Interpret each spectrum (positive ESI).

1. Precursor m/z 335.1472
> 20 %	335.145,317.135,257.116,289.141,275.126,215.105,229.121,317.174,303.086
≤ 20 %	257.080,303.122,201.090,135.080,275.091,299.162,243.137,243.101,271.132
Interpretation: By mass alone: 135.080 C9H11O+. Elutes at 6.2 min.

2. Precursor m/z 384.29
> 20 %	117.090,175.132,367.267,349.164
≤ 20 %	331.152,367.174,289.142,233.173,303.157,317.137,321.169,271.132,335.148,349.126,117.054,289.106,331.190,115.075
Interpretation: By mass alone: 117.090 C6H13O2+, 117.054 C5H9O3+, 115.075 C6H11O2+. Elutes at 6.2 min.

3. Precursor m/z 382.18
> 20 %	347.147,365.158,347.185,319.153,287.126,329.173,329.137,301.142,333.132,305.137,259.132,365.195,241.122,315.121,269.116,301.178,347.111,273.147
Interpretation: Unknown. Elutes at 6.2 min.

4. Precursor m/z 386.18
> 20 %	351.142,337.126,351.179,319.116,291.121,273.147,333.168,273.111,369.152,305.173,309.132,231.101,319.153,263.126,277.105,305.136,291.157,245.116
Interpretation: Not annotated. Elutes at 6.2 min.

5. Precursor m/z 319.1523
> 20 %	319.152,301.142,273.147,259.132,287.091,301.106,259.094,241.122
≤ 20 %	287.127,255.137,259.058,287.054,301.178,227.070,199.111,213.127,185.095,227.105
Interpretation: Unassigned. Elutes at 6.3 min.

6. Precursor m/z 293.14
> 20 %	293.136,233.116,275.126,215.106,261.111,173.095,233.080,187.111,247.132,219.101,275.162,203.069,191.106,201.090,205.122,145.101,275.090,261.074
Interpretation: Likely calcium adduct ion: CaC13H23N3O2+. Elutes at 6.4 min.

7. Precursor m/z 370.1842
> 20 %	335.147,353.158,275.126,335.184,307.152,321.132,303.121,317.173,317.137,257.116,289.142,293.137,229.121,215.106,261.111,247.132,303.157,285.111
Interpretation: Not annotated. Elutes at 6.4 min.

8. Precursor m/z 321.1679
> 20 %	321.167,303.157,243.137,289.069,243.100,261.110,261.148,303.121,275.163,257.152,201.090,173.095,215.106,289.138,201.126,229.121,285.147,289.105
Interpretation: Unassigned. Elutes at 6.5 min.

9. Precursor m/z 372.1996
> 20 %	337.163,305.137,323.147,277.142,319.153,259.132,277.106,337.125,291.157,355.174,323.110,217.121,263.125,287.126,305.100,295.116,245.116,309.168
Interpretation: Not annotated. Elutes at 6.5 min.

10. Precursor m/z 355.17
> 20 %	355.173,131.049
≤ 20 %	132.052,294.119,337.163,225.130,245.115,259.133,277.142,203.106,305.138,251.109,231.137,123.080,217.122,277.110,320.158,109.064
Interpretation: By mass alone: 123.080 C8H11O+, 109.064 C7H9O+. Elutes at 6.7 min.

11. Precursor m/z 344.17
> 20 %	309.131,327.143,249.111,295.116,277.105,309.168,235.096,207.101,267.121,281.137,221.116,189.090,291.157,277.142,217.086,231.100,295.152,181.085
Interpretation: No confident match or formula. Elutes at 6.8 min.

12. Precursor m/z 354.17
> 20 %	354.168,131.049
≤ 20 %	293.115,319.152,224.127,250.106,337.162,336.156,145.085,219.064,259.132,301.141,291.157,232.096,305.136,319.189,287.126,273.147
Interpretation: By mass alone: 145.085 C7H13O3+. Elutes at 6.9 min.

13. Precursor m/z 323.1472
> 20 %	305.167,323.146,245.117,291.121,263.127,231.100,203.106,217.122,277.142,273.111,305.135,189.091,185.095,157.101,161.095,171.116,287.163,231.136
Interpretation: By mass alone: 171.116 C13H15+, 157.101 C12H13+. Elutes at 6.9 min.

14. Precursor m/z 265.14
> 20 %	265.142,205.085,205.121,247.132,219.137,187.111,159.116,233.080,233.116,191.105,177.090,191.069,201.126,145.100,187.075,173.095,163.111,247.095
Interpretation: Unknown. Elutes at 6.9 min.

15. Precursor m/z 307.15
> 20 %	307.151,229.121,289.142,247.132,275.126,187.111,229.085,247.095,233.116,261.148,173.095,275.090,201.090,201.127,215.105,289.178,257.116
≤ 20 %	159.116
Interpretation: No confident match or formula. Elutes at 6.9 min.

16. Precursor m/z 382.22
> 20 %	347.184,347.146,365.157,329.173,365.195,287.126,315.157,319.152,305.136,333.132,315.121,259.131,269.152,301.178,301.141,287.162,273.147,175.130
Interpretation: No annotation. Elutes at 6.9 min.

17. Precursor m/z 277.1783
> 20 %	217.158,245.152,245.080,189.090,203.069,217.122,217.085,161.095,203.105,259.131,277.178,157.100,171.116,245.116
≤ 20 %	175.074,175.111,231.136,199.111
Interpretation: By mass alone: 171.116 C13H15+, 157.100 C12H13+. Elutes at 6.9 min.

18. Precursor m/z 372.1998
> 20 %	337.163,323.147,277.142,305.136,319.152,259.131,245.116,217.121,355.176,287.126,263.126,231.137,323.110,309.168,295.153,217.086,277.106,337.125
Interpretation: Not annotated. Elutes at 7.0 min.

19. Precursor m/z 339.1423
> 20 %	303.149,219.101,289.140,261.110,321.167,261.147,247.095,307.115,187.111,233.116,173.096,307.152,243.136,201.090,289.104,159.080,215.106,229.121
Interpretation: No annotation. Elutes at 7.1 min.

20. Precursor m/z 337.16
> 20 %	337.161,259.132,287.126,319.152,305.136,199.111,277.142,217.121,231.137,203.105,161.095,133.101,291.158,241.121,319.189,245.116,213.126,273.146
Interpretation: Likely calcium adduct ion: CaC13H31NO4S+. Elutes at 7.1 min.

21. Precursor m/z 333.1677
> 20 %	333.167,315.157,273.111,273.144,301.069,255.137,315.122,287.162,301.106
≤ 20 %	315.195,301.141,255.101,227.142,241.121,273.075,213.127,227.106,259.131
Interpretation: Unknown. Elutes at 7.1 min.

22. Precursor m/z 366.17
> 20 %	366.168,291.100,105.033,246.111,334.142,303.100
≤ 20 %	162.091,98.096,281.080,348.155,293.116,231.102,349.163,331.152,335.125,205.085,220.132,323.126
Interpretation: Likely metal adduct ion. Elutes at 7.2 min.

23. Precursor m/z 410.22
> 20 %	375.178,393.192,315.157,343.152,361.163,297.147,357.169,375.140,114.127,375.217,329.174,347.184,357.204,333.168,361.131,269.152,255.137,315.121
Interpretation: By mass alone: 114.127 C7H16N+. Elutes at 7.3 min.

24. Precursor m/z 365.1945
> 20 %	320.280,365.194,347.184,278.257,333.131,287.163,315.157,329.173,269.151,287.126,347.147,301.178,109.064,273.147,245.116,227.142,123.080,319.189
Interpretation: By mass alone: 123.080 C8H11O+, 109.064 C7H9O+. Elutes at 7.3 min.

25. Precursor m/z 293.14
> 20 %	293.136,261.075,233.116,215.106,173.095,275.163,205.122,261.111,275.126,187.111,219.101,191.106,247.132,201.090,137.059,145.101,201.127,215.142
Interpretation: Likely calcium adduct ion: CaC13H23N3O2+. Elutes at 7.4 min.

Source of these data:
Source given for the study: environmental samples
Instrument: Q Exactive
This injection: method: C18 reverse phase, positive mode, Q Exactive; material: soil dissolved organic matter; extract: solid phase extraction (PPL), methanol
Title: Soil DOM
Keywords: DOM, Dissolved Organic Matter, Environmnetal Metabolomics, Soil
